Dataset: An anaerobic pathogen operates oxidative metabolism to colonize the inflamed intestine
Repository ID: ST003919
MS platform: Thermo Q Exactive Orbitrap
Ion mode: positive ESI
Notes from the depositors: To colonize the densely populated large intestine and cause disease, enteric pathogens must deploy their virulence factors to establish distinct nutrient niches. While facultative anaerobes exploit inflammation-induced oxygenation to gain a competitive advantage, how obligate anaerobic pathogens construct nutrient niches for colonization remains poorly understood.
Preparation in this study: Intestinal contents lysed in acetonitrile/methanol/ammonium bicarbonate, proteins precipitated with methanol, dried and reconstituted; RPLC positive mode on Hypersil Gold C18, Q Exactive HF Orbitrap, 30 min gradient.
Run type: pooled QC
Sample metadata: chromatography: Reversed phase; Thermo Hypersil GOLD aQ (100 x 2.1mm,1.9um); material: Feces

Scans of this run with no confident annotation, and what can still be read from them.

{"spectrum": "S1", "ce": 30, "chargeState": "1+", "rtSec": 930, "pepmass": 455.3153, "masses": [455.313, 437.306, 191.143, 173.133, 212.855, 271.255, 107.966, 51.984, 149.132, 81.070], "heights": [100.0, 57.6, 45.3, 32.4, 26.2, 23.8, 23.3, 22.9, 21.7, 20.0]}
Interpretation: Ion formula probably C29H43O4+. Confidence 0.84.
Annotated peaks: 81.070 C6H9+; 149.132 C11H17+; 173.133 C13H17+; 191.143 C13H19O+; 437.306 C29H41O3+; 455.313 C29H43O4+ (precursor)

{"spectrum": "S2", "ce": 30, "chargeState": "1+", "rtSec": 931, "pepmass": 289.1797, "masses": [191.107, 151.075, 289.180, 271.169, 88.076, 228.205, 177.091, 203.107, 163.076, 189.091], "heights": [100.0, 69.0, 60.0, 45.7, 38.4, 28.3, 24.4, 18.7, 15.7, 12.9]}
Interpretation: C18H25O3+; most likely C18H24O3 as [M+H]+. No structure assigned. Confidence 0.77.
Annotated peaks: 151.075 C9H11O2+; 163.076 C10H11O2+; 177.091 C11H13O2+; 189.091 C12H13O2+; 191.107 C12H15O2+; 203.107 C13H15O2+; 271.169 C18H23O2+; 289.180 C18H25O3+ (precursor)

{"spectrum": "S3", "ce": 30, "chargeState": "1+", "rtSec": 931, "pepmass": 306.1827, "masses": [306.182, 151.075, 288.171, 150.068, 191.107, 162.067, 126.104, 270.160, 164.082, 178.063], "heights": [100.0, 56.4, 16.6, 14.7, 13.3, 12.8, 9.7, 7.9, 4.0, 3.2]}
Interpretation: Ranked ion formulas (unconfirmed): C14H29NO4P+ (67% of fragment height).

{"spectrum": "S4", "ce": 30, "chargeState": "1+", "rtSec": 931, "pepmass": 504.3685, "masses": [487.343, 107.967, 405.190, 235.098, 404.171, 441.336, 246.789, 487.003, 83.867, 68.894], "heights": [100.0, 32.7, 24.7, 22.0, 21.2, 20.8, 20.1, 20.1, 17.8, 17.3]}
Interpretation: Ion formula probably C30H50NO5+. Some main peaks are unassigned, so the spectrum may be mixed.

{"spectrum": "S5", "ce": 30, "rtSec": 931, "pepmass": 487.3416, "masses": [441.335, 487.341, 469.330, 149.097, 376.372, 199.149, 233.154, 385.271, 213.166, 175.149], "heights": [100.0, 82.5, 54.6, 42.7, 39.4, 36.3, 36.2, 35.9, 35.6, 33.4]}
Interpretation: Composition C30H47O5+; not identified further.

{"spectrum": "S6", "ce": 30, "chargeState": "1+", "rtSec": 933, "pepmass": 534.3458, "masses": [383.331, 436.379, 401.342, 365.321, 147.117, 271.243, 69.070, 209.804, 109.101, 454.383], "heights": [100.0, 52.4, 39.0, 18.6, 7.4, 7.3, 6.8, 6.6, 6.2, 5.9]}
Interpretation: Composition C27H52NO7S+; not identified further.

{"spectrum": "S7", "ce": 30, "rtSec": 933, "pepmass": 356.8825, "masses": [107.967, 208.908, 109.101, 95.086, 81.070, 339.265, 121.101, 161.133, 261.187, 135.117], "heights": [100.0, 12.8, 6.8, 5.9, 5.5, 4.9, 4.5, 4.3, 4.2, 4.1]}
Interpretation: Fragments with one fitting formula: 109.101 C8H13+, 95.086 C7H11+, 81.070 C6H9+.

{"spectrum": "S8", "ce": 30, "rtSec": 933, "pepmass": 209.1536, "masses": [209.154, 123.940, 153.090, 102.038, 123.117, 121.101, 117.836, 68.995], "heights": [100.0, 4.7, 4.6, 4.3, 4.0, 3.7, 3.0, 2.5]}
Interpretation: Ion formula probably C13H21O2+.
